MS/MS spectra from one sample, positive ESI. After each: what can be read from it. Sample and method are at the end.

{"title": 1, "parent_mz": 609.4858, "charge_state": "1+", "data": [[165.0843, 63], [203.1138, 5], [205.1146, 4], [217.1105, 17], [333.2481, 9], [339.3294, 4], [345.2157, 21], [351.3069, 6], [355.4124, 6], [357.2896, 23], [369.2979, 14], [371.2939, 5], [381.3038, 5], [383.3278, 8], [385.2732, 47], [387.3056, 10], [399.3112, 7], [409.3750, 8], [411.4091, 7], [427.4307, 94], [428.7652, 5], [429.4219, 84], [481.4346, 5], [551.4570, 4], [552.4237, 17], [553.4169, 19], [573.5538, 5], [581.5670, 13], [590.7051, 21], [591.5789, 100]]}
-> Ion formula probably C40H65O4+. Some main peaks are unassigned, so the spectrum may be mixed. Elutes at 17.2 min.

{"title": 2, "parent_mz": 744.5808, "charge_state": "1+", "data": [[97.1007, 8, "C7H13+"], [111.1165, 7, "C8H15+"], [117.0907, 12, "C6H13O2+"], [131.0700, 5, "C6H11O3+"], [133.0856, 100, "C6H13O3+"], [177.1117, 25, "C8H17O4+"], [184.0729, 19, "C9H12O4+•"], [242.2472, 10, "C15H32NO+"]]}
-> Ion formula probably C38H82NO12+. This spectrum alone may not be enough to confirm it. Elutes at 10.2 min.
Structure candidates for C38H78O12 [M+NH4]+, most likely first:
- 23% CCCCCCCCCCCCCCCCOCCOCCOCCOCCOCCOCCOCCOCCOCCOCCOCCO
- 77% not listed

{"title": 3, "parent_mz": 665.5809, "charge_state": "1+", "data": [[116.0702, 8, "C5H10NO2+"], [322.2370, 42, "C19H32NO3+"], [340.2474, 2, "C19H34NO4+"], [381.3102, 10, "C22H41N2O3+"], [384.3256, 3], [665.5805, 100, "C40H77N2O5+ (precursor)"]]}
-> Ion formula probably C40H77N2O5+. Elutes at 17.5 min.

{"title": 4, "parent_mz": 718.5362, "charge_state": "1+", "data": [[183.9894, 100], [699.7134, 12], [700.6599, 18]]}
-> Ion formula probably C39H77NO8P+. A better scan would help confirm this. Elutes at 18.1 min.

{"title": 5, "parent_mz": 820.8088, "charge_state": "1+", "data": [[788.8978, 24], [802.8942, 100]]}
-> Ion formula C53H106NO4+; adduct and structure open. A better scan would help confirm this. Some main peaks are unassigned, so the spectrum may be mixed. Elutes at 25.9 min.

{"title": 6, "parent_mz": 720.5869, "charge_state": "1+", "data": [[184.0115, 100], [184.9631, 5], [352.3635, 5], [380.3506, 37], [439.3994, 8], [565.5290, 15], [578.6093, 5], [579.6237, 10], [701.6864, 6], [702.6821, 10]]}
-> Ion formula probably C40H83NO7P+. A better scan would help confirm this. Elutes at 21.1 min.

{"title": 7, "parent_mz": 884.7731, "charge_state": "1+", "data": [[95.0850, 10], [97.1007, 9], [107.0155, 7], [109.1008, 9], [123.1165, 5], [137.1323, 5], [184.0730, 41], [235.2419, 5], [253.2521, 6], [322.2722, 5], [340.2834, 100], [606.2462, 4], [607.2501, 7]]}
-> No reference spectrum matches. No confident formula. Small ions: 123.1165 C9H15+, 109.1008 C8H13+, 97.1007 C7H13+, 95.0850 C7H11+. Elutes at 24.7 min.

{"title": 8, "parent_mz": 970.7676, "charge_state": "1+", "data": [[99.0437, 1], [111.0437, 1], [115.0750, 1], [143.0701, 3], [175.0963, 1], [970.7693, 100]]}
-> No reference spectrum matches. No confident formula. Small ions: 143.0701 C7H11O3+, 115.0750 C6H11O2+, 111.0437 C6H7O2+, 99.0437 C5H7O2+. Elutes at 20.7 min.

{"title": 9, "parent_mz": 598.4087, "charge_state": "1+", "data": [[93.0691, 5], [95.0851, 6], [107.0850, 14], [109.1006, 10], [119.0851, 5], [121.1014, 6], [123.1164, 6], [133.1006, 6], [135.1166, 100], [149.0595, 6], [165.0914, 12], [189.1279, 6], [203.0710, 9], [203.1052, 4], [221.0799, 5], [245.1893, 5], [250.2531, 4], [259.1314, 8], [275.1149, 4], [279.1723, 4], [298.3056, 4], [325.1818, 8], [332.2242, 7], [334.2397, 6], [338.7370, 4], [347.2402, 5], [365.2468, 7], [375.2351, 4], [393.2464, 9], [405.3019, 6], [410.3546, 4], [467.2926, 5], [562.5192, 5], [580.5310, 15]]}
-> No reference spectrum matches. No confident formula. Small ions: 135.1166 C10H15+, 133.1006 C10H13+, 123.1164 C9H15+, 121.1014 C9H13+, 109.1006 C8H13+, 107.0850 C8H11+, 95.0851 C7H11+, 93.0691 C7H9+. Elutes at 12.1 min.

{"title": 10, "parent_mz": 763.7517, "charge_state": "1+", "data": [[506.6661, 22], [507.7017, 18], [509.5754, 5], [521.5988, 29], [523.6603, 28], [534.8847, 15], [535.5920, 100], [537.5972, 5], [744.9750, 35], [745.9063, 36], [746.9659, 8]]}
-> Ion formula probably C50H99O4+. A better scan would help confirm this. Elutes at 29.2 min.

{"title": 11, "parent_mz": 482.4033, "charge_state": "1+", "data": [[97.1007, 4, "C7H13+"], [104.1065, 60], [133.0856, 100], [177.1116, 30], [184.0728, 10], [195.1223, 8, "C8H19O5+"], [239.1485, 6, "C10H23O6+"], [271.2621, 5], [283.1745, 25, "C12H27O7+ loss of C13H29N"], [327.2884, 12], [358.2086, 5], [465.3771, 6, "C25H53O7+ loss of NH3"], [482.3986, 11, "C25H56NO7+ (precursor)"]]}
-> Ion formula C25H56NO7+; adduct and structure open. A better scan would help confirm this. Elutes at 8.3 min.

{"title": 12, "parent_mz": 640.5338, "charge_state": "1+", "data": [[97.1007, 8, "C7H13+"], [111.1164, 6, "C8H15+"], [117.0907, 9, "C6H13O2+"], [133.0857, 100], [177.1118, 29]]}
-> Tentatively CCCCCCCCCCCCCCCCCCOCCOCCOCCOCCOCCOCCOCCOCCO or a related isomer (C34H70O9, [M+NH4]+). Likely class: Organooxygen compounds. Elutes at 12.9 min.
Structure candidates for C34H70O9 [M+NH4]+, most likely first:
- 66% CCCCCCCCCCCCCCCCCCOCCOCCOCCOCCOCCOCCOCCOCCO
- 34% not listed

{"title": 13, "parent_mz": 726.5701, "charge_state": "1+", "data": [[95.0850, 12, "C7H11+"], [97.1007, 26, "C7H13+"], [109.1008, 12, "C8H13+"], [111.1164, 18, "C8H15+"], [117.0907, 9, "C6H13O2+"], [123.1165, 7, "C9H15+"], [125.1321, 6, "C9H17+"], [131.0699, 5, "C6H11O3+"], [133.0856, 100], [137.1320, 4, "C10H17+"], [177.1117, 27]]}
-> C38H80NO11+; most likely C38H76O11 as [M+NH4]+. No structure assigned. Likely class: Organooxygen compounds. Elutes at 10.5 min.
Structure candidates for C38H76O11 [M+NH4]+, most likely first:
- 47% CCCCCCCCC=CCCCCCCCCOCCOCCOCCOCCOCCOCCOCCOCCOCCOCCO
- 3% CCCCCCCCC=CCCCCCCCCC(O)COCCOCCOCCOCCOCCOCCOCCOCCOCCO (in silico)
- 50% not listed

{"title": 14, "parent_mz": 816.6515, "charge_state": "1+", "data": [[184.0024, 46], [184.9898, 12], [654.6359, 100, "C41H84NO4+ loss of C5H6O6"], [655.3753, 4], [798.8069, 28]]}
-> C46H90NO10+; most likely C46H89NO10 as [M+H]+. No structure assigned. A better scan would help confirm this. Elutes at 22.5 min.

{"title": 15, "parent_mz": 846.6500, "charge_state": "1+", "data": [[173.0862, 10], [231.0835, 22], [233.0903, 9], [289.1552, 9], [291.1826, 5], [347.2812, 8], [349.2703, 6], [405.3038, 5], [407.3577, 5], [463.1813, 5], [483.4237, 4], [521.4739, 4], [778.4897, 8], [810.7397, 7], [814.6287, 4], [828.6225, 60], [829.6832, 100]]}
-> Ion formula probably C43H92NO14+. A better scan would help confirm this. Some main peaks are unassigned, so the spectrum may be mixed. Elutes at 7.5 min.

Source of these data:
Source given for the study: soil microbial community
Acquired on: LTQ Orbitrap Velos Pro
Sample metadata: method: LC-MS/MS positive mode, reversed-phase lipidomics; treatment: rewetting with water to 19% gravimetric water; material: arid grassland soil; time: 20 min after wet-up
Project: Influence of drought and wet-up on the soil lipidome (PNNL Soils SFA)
Keywords: soil lipidomics, drought, wet-up
